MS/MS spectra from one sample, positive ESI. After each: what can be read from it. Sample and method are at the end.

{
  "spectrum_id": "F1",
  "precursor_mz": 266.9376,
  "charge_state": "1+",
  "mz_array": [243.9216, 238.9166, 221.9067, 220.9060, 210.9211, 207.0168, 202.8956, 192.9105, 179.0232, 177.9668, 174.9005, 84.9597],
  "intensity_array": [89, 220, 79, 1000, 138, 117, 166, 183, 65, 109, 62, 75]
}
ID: Reads as inorganic or metal-containing ion. Estimated probability 0.80. Retention 12.0 min.

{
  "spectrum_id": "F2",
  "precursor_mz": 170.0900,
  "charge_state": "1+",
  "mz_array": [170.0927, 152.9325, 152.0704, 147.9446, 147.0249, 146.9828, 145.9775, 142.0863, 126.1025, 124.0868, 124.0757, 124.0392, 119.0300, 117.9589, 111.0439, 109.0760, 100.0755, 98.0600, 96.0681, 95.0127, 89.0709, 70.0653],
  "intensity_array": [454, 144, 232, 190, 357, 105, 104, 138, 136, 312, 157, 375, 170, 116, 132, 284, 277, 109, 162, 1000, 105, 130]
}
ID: Likely formula C7H11N3O2 ([M+H]+, ion C7H12N3O2+). Estimated probability 0.84. Retention 12.3 min.
Peaks:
70.0653 = C4H8N+ loss of C3H4N2O2
89.0709 = C3H9N2O+ loss of C4H3NO
95.0127 = C5H3O2+ loss of C2H9N3
98.0600 = C5H8NO+ loss of C2H4N2O
100.0755 = C5H10NO+ loss of C2H2N2O
109.0760 = C6H9N2+ loss of CH3NO2
111.0439 = C6H7O2+ loss of CH5N3
124.0392 = C6H6NO2+ loss of CH6N2
124.0868 = C6H10N3+ loss of CH2O2
126.1025 = C6H12N3+ loss of CO2
170.0927 = precursor

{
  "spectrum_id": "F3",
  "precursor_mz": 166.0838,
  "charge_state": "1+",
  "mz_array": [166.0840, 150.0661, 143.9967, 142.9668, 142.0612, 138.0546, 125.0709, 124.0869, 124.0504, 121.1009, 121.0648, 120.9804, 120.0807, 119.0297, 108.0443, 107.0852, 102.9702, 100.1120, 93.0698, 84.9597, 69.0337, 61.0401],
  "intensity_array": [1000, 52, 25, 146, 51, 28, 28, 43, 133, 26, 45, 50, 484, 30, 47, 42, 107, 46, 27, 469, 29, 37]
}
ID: Ion formula C7H13NNaO2+; adduct and structure open. This ion alone may not settle the call. Retention 12.3 min.

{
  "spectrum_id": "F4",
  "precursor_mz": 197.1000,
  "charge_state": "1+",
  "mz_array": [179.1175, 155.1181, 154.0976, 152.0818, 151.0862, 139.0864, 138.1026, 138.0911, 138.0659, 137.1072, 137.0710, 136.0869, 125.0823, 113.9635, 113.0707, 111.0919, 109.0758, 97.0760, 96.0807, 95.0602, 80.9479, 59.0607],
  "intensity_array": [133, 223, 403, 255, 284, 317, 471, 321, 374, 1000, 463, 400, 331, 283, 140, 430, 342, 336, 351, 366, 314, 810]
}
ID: Fragments with one fitting formula: 137.1072 C8H13N2+, 113.0707 C5H9N2O+, 97.0760 C5H9N2+, 59.0607 C2H7N2+. Retention 11.8 min.

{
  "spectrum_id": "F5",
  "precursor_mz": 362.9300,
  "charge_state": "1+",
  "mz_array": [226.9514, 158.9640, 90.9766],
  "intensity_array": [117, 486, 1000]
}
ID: Likely salt cluster ion: C2H9O10SNa6+. Estimated probability 0.97. Retention 11.8 min.

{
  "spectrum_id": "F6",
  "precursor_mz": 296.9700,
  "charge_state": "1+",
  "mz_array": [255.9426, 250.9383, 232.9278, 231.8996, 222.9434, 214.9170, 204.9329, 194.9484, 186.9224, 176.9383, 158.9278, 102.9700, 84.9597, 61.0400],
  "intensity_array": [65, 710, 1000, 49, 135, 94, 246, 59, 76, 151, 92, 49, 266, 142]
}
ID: Reads as inorganic or metal-containing ion. Estimated probability 0.80. Retention 12.0 min.

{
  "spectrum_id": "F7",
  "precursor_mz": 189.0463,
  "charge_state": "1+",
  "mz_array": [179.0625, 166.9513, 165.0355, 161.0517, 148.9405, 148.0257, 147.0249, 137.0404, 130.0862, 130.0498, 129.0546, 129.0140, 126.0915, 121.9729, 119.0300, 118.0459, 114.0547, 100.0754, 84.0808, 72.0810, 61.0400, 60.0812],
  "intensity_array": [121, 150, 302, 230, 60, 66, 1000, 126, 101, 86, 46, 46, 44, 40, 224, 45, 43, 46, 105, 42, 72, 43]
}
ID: Neutral losses: CO to 161.0517. Fragments with one fitting formula: 130.0498 C5H8NO3+. Retention 12.3 min.

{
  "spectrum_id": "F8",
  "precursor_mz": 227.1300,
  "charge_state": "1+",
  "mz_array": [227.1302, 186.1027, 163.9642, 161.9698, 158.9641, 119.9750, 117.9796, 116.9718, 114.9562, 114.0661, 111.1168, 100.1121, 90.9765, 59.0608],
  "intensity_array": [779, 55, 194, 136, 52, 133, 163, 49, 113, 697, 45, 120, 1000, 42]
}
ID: The ion at 114.0661 would be the monomer if this is a proton-bound dimer. Fragments with one fitting formula: 100.1121 C6H14N+. Retention 11.8 min.

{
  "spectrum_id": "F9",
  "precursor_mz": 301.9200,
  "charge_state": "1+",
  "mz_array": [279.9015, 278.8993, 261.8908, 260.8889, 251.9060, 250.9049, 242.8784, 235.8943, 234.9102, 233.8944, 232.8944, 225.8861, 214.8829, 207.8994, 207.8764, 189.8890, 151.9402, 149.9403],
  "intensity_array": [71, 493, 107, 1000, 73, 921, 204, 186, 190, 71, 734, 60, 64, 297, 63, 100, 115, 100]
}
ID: Reads as inorganic or metal-containing ion. Estimated probability 0.80. Retention 11.9 min.

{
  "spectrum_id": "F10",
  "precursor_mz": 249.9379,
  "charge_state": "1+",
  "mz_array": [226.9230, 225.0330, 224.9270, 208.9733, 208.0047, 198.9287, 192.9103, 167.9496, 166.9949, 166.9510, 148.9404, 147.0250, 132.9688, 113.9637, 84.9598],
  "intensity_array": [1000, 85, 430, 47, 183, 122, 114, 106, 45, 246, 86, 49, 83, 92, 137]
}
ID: Reads as inorganic or metal-containing ion. Estimated probability 0.80. Retention 12.2 min.

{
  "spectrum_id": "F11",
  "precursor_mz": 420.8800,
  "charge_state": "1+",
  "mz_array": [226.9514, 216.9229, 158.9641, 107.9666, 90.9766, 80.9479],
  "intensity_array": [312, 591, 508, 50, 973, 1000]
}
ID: Reads as inorganic or metal-containing ion. Estimated probability 0.80. Retention 11.8 min.

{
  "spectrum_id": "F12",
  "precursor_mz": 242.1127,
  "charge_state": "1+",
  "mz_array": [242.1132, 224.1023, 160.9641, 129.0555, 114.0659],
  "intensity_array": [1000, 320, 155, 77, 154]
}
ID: Likely formula C10H15N3O4 ([M+H]+, ion C10H16N3O4+). Estimated probability 0.88. Retention 11.7 min.
Peaks:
114.0659 = C4H8N3O+ loss of C6H8O3
129.0555 = C6H9O3+ loss of C4H7N3O
224.1023 = C10H14N3O3+ loss of H2O
242.1132 = precursor

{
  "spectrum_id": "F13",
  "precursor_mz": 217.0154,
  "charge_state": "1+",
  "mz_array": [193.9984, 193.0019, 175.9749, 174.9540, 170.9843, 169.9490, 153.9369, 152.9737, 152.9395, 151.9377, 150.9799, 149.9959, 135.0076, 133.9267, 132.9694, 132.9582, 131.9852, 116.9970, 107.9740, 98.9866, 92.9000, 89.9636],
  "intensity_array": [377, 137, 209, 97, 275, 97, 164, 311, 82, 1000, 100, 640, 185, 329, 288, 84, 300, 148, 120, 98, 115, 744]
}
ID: Reads as inorganic or metal-containing ion. This scan alone may not settle the call. Estimated probability 0.78. Retention 12.0 min.

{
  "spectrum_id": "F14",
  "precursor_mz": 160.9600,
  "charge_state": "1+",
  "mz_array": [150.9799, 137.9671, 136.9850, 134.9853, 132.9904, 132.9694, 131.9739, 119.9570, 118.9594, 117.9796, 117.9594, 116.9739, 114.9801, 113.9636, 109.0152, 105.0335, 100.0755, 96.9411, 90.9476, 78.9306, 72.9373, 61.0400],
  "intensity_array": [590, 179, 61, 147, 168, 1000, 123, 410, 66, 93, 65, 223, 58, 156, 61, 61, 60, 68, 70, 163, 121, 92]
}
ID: Reads as inorganic or metal-containing ion. Estimated probability 0.80. Retention 11.9 min.

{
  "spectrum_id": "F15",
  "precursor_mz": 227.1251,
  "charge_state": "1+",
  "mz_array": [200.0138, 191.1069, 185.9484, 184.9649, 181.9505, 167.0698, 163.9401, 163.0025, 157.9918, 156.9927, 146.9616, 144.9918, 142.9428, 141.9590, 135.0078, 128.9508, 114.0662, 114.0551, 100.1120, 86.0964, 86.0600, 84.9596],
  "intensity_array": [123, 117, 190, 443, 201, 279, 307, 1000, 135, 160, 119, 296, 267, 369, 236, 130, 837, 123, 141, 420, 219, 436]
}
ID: The ion at 114.0662 would be the monomer if this is a proton-bound dimer. Fragments with one fitting formula: 86.0964 C5H12N+. Retention 12.3 min.

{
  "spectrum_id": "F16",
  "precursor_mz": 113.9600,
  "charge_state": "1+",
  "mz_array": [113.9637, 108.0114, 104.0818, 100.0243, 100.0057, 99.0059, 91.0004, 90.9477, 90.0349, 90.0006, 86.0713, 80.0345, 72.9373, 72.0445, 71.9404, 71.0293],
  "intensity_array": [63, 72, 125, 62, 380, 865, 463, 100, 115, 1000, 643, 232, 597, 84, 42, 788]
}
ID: No confident match or formula. Retention 11.9 min.

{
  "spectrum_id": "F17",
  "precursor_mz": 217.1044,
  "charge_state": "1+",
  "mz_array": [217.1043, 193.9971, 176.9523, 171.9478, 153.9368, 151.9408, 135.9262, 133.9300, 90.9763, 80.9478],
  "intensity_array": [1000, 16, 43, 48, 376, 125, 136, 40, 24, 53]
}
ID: Reads as inorganic or metal-containing ion. Estimated probability 0.80. Retention 11.8 min.

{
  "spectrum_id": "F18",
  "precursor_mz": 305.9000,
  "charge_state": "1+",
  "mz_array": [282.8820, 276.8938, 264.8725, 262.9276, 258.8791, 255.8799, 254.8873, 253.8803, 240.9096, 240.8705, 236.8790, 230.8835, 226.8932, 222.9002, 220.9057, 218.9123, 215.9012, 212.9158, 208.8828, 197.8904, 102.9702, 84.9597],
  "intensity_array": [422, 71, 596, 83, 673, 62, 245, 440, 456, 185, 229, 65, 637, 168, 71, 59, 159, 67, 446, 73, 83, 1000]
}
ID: Reads as inorganic or metal-containing ion. This scan alone may not settle the call. Estimated probability 0.78. Retention 12.0 min.

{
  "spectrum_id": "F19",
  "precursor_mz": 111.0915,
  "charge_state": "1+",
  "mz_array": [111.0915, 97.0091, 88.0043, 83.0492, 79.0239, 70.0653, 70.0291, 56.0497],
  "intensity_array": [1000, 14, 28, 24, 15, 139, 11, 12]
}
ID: Ion formula C6H11N2+; adduct and structure open. This scan alone may not settle the call. Estimated probability 0.98. Retention 11.3 min.
Peaks:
56.0497 = C3H6N+ loss of C3H5N
70.0653 = C4H8N+ loss of C2H3N
111.0915 = precursor

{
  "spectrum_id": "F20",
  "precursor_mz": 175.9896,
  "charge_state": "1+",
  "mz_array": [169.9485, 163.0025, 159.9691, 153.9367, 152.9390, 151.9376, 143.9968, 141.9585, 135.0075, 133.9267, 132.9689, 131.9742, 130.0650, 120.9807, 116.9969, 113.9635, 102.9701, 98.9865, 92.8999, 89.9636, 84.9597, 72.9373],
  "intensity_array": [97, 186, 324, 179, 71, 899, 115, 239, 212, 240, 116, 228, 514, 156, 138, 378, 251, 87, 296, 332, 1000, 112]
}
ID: Reads as inorganic or metal-containing ion. Estimated probability 0.80. Retention 12.0 min.

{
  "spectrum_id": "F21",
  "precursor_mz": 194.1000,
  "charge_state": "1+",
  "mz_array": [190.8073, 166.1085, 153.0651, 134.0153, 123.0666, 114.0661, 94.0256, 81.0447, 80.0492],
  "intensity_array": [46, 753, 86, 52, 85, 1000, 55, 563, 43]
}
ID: Fragments with one fitting formula: 114.0661 C4H8N3O+, 81.0447 C4H5N2+. Retention 11.5 min.

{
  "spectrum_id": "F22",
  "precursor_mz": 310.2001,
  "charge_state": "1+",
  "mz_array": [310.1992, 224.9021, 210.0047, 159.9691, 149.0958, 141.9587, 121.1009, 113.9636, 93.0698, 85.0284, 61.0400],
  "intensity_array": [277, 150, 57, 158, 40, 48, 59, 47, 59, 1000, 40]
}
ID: Tentative composition C17H28NO4+. This scan alone may not settle the call. Estimated probability 0.72. Retention 12.3 min.
Peaks:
85.0284 = C4H5O2+
93.0698 = C7H9+
121.1009 = C9H13+ loss of C8H15NO4
149.0958 = C10H13O+ loss of C7H15NO3
310.1992 = precursor

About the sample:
Organism or sample type: Homo sapiens
Mass spectrometer: Q Exactive
Preparation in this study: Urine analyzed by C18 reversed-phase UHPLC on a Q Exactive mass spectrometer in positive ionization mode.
Method: C18 RP-UHPLC positive mode, Q Exactive
Material: urine
Clinical group: type 1 diabetes
Data set: SEED Grants - - Urine
Accession: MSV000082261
